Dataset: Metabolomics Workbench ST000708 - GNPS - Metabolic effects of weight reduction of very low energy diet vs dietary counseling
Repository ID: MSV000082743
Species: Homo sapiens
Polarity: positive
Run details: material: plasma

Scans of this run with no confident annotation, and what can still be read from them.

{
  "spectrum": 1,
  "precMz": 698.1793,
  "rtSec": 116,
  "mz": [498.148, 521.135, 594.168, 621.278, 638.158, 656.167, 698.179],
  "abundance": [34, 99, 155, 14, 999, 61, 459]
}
Mass differences fit C2H4O2 to 638.158. Candidate ion formulas, none certain: C26H36NO21+ (score 0.11, explains 95%). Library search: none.

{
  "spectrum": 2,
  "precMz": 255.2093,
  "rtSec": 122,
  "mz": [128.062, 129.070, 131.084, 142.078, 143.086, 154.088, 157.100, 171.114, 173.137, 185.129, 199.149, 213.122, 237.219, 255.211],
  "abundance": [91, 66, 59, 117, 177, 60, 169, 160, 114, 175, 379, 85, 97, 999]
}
Fragments with one fitting formula: 129.070 C10H9+. No confident formula. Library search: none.

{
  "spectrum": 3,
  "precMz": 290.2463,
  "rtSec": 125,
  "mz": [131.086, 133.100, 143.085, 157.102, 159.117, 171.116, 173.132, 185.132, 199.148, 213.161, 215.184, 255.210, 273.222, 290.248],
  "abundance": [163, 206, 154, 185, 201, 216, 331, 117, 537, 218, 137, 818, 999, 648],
  "assignment": ["C10H11+ (loss of C9H21NO)", "", "C11H11+ (loss of C8H21NO)", "C12H13+ (loss of C7H19NO)", "C12H15+ (loss of C7H17NO)", "", "C13H17+ (loss of C6H15NO)", "", "", "", "", "C19H27+ (loss of H2O + NH3)", "C19H29O+ (loss of NH3)", "C19H32NO+ (precursor)"]
}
Best ion formula, uncertain: C19H32NO+.

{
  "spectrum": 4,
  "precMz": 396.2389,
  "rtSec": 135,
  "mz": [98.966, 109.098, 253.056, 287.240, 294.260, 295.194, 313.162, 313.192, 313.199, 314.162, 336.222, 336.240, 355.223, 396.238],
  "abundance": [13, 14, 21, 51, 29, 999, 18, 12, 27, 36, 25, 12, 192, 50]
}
No confident formula. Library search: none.

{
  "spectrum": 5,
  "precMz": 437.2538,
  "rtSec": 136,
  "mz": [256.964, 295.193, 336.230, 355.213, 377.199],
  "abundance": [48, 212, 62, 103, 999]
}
Candidate ion formulas, none certain: C25H33N4O3+ (score 0.23, explains 90%). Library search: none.

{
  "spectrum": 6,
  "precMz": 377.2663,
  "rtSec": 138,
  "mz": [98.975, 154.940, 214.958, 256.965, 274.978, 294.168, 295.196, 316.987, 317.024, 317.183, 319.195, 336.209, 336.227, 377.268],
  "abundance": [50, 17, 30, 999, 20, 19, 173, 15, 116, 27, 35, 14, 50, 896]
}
The ion is C21H38NaO4+. Another ion of the same compound would help confirm this.

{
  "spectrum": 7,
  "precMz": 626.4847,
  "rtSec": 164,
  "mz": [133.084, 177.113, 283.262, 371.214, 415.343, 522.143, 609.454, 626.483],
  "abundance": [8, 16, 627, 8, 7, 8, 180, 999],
  "assignment": ["", "", "C18H35O2+", "", "", "", "C32H65O10+ (loss of NH3)", "C32H68NO10+ (precursor)"]
}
[M+NH4]+ of C32H64O10; probably CCCCCCCCCCCCCCCC(=O)OCCOCCOCCOCCOCCOCCOCCOCCO or a near isomer. Class: Fatty Acyls.
Possible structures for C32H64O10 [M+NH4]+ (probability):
  CCCCCCCCCCCCCCCC(=O)OCCOCCOCCOCCOCCOCCOCCOCCO: 75%
  something else: 25%

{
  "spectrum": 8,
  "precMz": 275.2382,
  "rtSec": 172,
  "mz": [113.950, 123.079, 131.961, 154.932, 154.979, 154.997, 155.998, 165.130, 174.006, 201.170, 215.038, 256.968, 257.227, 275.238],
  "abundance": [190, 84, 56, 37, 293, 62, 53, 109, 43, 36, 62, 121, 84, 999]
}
Mass differences fit H2O to 257.227. No confident formula. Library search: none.

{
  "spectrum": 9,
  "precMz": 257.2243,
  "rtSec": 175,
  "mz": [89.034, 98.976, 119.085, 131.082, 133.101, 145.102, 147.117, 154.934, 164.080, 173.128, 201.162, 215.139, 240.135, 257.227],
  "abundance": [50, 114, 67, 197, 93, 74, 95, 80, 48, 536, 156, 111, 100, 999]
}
Mass differences fit C4H8 to 201.162. Fragments with one fitting formula: 147.117 C11H15+, 133.101 C10H13+, 119.085 C9H11+. No confident formula. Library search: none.

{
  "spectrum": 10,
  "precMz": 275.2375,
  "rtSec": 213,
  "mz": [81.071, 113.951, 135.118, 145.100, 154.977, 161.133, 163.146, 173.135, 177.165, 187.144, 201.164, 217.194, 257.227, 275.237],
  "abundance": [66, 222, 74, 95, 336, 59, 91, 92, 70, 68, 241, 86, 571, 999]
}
Best ion formula, uncertain: C19H31O+.

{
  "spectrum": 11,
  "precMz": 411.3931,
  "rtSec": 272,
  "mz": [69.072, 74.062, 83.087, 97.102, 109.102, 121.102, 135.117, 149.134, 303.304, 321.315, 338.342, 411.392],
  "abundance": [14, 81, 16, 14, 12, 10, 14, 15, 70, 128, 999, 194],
  "assignment": ["", "", "", "", "", "", "", "", "C22H39+ (loss of C3H12N2O2)", "C22H41O+ (loss of C3H10N2O)", "C22H44NO+ (loss of C3H7NO)", "C25H51N2O2+ (precursor)"]
}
Best ion formula, uncertain: C25H51N2O2+.

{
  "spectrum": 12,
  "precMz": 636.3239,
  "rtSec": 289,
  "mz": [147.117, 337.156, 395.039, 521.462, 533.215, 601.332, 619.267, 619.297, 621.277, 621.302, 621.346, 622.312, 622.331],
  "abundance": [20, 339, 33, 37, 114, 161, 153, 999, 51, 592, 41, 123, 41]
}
Mass differences fit NH3 to 619.297. Candidate ion formulas, none certain: C36H44F2N3O5+ (score 0.27, explains 72%). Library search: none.

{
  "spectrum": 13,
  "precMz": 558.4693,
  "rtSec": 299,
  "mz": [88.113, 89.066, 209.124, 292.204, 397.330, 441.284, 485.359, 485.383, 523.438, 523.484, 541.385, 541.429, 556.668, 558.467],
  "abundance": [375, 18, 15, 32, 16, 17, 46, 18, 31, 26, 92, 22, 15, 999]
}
Fragments with one fitting formula: 88.113 C5H14N+. Candidate ion formulas, none certain: C32H64NO6+ (score 0.11, explains 38%). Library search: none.

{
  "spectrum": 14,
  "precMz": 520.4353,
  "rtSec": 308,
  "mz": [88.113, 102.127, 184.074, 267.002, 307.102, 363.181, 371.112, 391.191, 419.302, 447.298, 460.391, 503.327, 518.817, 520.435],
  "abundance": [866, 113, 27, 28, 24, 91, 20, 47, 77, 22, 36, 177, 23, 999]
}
Fragments with one fitting formula: 102.127 C6H16N+, 88.113 C5H14N+. Candidate ion formulas, none certain: C32H58NO4+ (score 0.48, explains 47%). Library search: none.

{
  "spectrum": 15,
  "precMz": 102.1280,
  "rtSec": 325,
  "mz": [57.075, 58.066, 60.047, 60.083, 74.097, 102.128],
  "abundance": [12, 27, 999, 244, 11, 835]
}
Best ion formula, uncertain: C6H16N+.

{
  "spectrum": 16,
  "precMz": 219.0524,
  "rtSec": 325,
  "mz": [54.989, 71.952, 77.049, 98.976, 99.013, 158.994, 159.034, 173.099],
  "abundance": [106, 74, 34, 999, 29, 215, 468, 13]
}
Likely metal adduct ion.

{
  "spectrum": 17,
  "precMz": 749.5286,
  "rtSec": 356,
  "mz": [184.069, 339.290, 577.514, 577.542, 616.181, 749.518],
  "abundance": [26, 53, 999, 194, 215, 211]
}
Best ion formula, uncertain: C40H78O10P+. This scan alone may not settle the call.

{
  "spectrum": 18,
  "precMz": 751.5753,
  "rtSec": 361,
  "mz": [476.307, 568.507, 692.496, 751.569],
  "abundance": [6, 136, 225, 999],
  "assignment": ["", "", "C38H72NNaO6P+ (loss of C3H9N)", "C41H81N2NaO6P+ (precursor)"]
}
C41H81N2NaO6P+; most likely C41H81N2O6P as [M+Na]+. No structure assigned.

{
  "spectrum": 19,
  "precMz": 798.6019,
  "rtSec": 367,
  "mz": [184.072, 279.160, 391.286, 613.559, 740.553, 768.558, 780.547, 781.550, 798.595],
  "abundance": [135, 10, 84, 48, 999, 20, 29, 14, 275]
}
Best ion formula, uncertain: C45H85NO8P+.

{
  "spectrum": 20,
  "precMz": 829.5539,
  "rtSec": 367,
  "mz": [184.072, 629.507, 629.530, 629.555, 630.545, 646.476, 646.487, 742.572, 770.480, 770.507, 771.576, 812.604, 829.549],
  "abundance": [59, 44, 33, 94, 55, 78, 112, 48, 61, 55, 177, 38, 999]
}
Best ion formula, uncertain: C46H80NNaO8P+. The selected precursor is its M+1 isotope peak.

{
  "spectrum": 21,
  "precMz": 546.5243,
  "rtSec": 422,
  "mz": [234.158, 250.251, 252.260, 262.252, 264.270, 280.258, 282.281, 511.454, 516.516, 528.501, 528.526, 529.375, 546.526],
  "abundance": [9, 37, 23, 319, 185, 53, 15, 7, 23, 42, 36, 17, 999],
  "assignment": ["", "", "", "C18H32N+", "C18H34N+", "", "C18H36NO+", "", "C35H66NO+ (loss of CH2O)", "", "", "", "C36H68NO2+ (precursor)"]
}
The ion is C36H68NO2+. This scan alone may not settle the call.

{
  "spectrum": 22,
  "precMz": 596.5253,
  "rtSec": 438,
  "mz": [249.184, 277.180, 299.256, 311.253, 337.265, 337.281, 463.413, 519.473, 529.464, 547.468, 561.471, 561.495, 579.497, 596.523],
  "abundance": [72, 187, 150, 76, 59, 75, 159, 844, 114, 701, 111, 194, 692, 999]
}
The ion is C36H70NO5+. This scan alone may not settle the call.

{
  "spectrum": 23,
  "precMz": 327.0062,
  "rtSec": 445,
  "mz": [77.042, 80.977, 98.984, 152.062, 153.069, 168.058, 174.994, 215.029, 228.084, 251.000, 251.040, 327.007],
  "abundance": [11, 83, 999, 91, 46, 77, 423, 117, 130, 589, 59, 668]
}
The ion is C9H19Cl3O4P+. This scan alone may not settle the call.

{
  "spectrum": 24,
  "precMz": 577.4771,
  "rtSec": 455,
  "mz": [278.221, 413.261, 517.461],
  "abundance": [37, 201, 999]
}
Best ion formula, uncertain: C34H66NaO5+.

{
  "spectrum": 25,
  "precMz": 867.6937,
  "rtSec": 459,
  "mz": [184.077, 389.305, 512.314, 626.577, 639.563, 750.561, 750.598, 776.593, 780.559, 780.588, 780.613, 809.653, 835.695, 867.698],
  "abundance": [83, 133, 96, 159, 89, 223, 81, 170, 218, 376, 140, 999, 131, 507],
  "assignment": ["", "C25H41O3+", "C27H47NO6P+", "", "", "", "C48H81NO3P+ (loss of C2H15NO4)", "", "", "C45H83NO7P+ (loss of C5H13N)", "C45H85N2O6P+•", "C47H90N2O6P+ (loss of C3H6O)", "", "C50H96N2O7P+ (precursor)"]
}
Tentatively the lipid PC O-42:5 (C50H92NO7P, [M+NH4]+). Another ion of the same compound would help confirm this.

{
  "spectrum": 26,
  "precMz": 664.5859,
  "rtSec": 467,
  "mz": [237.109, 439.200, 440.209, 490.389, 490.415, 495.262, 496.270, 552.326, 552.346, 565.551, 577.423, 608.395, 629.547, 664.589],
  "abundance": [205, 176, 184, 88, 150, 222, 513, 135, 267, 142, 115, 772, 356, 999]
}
Best ion formula, uncertain: C41H78NO5+.

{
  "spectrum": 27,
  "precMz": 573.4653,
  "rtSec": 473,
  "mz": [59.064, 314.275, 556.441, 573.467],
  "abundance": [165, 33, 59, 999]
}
Best ion formula, uncertain: C35H66KO3+. Another ion of the same compound would help confirm this.

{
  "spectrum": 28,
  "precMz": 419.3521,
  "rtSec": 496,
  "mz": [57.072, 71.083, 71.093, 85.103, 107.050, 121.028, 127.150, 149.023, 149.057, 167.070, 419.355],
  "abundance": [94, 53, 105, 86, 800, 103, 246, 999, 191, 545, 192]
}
The ion is C27H47O3+. May be an in-source fragment.

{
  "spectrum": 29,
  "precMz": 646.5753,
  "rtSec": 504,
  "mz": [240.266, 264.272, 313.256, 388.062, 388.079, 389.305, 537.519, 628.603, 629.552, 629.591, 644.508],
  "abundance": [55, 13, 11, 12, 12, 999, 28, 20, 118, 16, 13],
  "assignment": ["", "", "", "", "", "C25H41O3+", "", "", "C41H73O4+ (loss of NH3)", "", ""]
}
Best ion formula, uncertain: C41H76NO4+.
